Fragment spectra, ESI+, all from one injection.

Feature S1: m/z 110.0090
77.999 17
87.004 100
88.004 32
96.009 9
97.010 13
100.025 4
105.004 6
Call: Likely magnesium adduct ion: MgC3H4NO2+. Retention 505 s.

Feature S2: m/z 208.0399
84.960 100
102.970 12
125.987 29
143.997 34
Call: Likely calcium adduct ion: CaC7H10N3O2+. Retention 505 s.

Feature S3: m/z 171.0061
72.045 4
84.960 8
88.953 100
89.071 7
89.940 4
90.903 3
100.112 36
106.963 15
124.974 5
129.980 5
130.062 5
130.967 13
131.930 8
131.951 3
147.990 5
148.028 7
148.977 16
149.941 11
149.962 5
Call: Likely inorganic or metal-containing ion. Retention 507 s.

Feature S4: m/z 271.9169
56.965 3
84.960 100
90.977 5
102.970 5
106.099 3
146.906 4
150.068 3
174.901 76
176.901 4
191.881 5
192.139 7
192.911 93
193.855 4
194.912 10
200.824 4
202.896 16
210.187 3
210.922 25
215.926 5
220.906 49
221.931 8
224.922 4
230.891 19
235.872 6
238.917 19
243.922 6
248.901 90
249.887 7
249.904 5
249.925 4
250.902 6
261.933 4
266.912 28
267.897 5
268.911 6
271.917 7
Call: Likely inorganic or metal-containing ion. Retention 505 s.

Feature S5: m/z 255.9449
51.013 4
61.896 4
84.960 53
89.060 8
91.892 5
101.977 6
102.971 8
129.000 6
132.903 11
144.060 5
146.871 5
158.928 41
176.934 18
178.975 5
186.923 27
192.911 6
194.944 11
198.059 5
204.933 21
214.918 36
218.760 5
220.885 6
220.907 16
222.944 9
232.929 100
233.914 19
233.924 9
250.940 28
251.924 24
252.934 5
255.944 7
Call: Likely inorganic or metal-containing ion. Retention 506 s.

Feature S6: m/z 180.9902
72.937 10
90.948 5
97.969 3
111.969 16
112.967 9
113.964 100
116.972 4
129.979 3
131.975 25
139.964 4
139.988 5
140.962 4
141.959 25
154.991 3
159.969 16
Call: Likely inorganic or metal-containing ion. Retention 504 s.

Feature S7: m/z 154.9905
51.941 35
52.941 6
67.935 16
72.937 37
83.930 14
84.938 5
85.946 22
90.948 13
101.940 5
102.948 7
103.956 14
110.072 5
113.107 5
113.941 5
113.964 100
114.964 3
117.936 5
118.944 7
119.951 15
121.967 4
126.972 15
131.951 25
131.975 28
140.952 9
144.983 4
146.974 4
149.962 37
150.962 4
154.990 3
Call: Likely inorganic or metal-containing ion. Retention 507 s.

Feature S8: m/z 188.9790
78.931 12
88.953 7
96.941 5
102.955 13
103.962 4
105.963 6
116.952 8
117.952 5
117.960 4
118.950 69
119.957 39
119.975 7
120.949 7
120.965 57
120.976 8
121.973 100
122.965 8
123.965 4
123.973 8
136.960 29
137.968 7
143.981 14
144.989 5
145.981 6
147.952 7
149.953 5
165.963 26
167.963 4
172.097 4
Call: Likely inorganic or metal-containing ion. Retention 503 s.

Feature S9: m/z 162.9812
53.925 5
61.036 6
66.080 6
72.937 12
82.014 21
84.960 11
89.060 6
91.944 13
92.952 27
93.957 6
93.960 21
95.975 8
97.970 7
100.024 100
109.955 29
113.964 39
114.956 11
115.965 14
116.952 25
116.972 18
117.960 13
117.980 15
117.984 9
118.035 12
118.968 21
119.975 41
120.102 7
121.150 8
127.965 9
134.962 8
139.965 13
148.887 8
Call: Likely inorganic or metal-containing ion. Retention 503 s.

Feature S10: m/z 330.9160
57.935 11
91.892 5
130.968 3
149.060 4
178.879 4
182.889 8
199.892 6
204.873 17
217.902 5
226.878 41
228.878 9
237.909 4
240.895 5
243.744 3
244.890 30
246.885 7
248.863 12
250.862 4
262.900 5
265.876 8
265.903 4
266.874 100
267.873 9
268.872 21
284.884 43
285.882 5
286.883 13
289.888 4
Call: Likely inorganic or metal-containing ion. Retention 503 s.

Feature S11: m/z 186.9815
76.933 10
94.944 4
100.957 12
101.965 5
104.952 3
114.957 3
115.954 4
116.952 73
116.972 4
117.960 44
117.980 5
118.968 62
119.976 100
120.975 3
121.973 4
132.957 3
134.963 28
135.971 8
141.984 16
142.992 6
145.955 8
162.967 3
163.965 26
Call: Likely inorganic or metal-containing ion. Retention 504 s.

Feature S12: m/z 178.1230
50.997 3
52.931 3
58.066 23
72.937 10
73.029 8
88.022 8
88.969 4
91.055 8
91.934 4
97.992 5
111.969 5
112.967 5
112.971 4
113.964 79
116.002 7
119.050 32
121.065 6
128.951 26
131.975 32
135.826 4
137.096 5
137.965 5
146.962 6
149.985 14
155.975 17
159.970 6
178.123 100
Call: The ion is C11H16NO+. This scan alone may not settle the call. Much of the strong signal is not assigned to this ion. Retention 509 s.

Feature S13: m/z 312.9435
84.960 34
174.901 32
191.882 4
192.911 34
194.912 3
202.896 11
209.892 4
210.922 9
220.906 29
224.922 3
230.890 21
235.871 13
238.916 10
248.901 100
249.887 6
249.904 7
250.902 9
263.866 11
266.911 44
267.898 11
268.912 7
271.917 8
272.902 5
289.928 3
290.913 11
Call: Likely inorganic or metal-containing ion. Retention 506 s.

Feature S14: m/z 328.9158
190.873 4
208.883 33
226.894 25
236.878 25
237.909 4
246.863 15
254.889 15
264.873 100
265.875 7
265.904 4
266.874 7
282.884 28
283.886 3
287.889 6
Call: Likely inorganic or metal-containing ion. Retention 513 s.

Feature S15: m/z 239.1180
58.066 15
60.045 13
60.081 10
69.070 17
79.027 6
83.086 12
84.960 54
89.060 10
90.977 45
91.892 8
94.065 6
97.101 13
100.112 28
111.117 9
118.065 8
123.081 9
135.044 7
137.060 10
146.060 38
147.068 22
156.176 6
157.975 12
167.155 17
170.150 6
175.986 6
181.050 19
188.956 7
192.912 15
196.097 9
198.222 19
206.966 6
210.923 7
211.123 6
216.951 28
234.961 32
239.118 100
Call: Tentative composition C15H15N2O+. This spectrum alone may not be enough to confirm it. Retention 504 s.

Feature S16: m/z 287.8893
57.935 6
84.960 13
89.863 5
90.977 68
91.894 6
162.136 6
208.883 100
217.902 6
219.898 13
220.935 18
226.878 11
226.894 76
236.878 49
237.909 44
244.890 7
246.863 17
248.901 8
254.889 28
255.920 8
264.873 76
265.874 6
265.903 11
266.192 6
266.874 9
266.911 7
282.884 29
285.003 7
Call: Likely inorganic or metal-containing ion. Retention 506 s.

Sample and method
Species: Homo sapiens
Acquired on: Q Exactive
Study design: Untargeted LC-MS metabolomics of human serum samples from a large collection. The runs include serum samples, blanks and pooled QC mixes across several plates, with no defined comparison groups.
This injection: material: serum
Dataset: U19 T1000 Serum Untargeted Metabolomics
Keywords: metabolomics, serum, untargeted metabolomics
